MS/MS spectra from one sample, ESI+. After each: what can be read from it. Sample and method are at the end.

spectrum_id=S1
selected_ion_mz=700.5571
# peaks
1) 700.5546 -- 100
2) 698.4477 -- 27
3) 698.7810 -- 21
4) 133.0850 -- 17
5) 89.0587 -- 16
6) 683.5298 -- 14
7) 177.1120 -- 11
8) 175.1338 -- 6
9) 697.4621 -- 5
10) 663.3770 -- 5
Tentative composition C36H78NO11+. This scan alone may not settle the call. Observed at 7.7 min.

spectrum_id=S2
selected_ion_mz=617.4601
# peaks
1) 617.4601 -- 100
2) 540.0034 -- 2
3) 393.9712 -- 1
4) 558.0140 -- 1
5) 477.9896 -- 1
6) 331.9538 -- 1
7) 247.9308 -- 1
Tentative composition C32H66NaO9+. This ion alone may not settle the call. Observed at 7.7 min.

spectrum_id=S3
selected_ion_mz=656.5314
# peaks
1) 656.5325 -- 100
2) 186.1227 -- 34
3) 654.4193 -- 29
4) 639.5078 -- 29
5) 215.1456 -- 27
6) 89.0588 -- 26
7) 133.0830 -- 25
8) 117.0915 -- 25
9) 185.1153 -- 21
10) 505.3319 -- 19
The ion is C34H74NO10+. This scan alone may not settle the call. Observed at 7.7 min.

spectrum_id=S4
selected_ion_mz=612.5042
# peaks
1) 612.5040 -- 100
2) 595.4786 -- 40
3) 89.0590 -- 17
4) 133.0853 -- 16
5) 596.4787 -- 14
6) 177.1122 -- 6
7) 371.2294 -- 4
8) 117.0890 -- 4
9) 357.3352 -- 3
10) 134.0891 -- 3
[M+NH4]+ of C32H66O9; a weak lead is CCCCCCCCCCCCCCCCOCCOCCOCCOCCOCCOCCOCCOCCO or something close to it. This scan alone may not settle the call. Observed at 7.7 min.
Peak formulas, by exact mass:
612.5040 C32H70NO9+ (precursor)
595.4786 C32H67O9+
Chance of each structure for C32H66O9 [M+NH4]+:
CCCCCCCCCCCCCCCCOCCOCCOCCOCCOCCOCCOCCOCCO, p=62%
something else, p=38%

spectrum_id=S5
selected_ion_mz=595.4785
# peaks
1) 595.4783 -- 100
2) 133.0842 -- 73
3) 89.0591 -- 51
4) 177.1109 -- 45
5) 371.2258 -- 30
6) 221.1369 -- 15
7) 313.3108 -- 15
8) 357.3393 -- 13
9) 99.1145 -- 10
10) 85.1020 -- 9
Likely formula C32H66O9 ([M+H]+, ion C32H67O9+). This scan alone may not settle the call. Observed at 7.7 min.
Peak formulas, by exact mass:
595.4783 C32H67O9+ (precursor)
371.2258 C16H35O9+
313.3108 C20H41O2+
Chance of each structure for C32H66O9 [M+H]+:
CCCCCCCCCCCCCCCCOCCOCCOCCOCCOCCOCCOCCOCCO, p=31%
something else, p=69%

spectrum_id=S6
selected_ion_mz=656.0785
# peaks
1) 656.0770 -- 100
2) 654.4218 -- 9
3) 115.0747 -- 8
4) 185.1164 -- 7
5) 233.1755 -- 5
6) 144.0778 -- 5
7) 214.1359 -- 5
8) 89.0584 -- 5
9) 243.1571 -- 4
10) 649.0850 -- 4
Not annotated. Observed at 7.7 min.

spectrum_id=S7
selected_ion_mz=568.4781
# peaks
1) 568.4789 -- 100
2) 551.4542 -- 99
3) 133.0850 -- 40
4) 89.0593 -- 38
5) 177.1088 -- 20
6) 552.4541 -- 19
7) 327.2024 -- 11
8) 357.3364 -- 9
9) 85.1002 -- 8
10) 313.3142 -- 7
Tentative composition C30H66NO8+. This ion alone may not settle the call. Observed at 7.8 min.

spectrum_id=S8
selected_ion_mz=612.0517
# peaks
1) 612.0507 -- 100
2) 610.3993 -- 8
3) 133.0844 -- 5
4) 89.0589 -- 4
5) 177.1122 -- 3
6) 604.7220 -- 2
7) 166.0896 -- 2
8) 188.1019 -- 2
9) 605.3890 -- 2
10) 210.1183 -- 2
By mass alone: 89.0589 C4H9O2+. Commonly read as 89.0589 (polyethylene glycol unit), though other structures fit. Observed at 7.8 min.

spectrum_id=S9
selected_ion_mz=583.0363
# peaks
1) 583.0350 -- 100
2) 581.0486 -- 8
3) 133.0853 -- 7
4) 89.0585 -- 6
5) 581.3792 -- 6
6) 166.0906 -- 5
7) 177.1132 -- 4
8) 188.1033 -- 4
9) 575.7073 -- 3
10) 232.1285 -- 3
No annotation. Observed at 7.8 min.

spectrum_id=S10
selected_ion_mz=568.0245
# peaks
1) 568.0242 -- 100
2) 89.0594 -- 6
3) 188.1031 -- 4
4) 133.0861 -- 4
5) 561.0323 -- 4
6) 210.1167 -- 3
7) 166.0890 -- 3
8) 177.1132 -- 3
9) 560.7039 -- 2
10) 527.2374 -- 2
By mass alone: 133.0861 C6H13O3+, 89.0594 C4H9O2+. Commonly read as 133.0861 (polyethylene glycol unit), 89.0594 (polyethylene glycol unit), though other structures fit. Observed at 7.8 min.

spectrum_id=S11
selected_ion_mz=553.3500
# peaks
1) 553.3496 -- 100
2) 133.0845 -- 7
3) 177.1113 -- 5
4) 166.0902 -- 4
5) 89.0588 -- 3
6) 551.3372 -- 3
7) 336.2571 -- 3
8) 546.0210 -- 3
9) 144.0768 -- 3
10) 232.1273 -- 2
Tentative composition C32H50NaO6+. This scan alone may not settle the call. Observed at 7.9 min.

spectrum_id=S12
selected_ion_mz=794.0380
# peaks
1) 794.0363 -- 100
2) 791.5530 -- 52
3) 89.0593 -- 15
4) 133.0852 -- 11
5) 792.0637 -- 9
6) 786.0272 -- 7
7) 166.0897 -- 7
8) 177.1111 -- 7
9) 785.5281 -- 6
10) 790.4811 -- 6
By mass alone: 89.0593 C4H9O2+. Commonly read as 89.0593 (polyethylene glycol unit), though other structures fit. Observed at 7.9 min.

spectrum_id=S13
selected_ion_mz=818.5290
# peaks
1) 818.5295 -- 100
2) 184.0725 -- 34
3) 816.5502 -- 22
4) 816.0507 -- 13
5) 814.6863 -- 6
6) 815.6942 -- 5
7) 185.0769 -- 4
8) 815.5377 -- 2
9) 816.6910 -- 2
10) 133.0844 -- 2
Tentative composition C46H77NO9P+. This scan alone may not settle the call. Observed at 7.9 min.

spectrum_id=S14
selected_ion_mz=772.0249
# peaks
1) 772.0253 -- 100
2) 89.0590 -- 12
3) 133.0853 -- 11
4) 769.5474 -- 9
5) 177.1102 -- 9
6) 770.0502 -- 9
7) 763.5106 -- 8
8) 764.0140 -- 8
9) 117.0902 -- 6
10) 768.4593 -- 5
By mass alone: 89.0590 C4H9O2+. Commonly read as 89.0590 (polyethylene glycol unit), though other structures fit. Observed at 7.9 min.

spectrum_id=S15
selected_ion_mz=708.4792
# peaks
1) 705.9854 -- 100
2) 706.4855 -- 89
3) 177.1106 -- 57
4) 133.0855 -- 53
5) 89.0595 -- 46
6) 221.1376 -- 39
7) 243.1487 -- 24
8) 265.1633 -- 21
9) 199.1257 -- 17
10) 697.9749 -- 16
By mass alone: 133.0855 C6H13O3+, 89.0595 C4H9O2+. Commonly read as 133.0855 (polyethylene glycol unit), 89.0595 (polyethylene glycol unit), though other structures fit. Observed at 7.9 min.
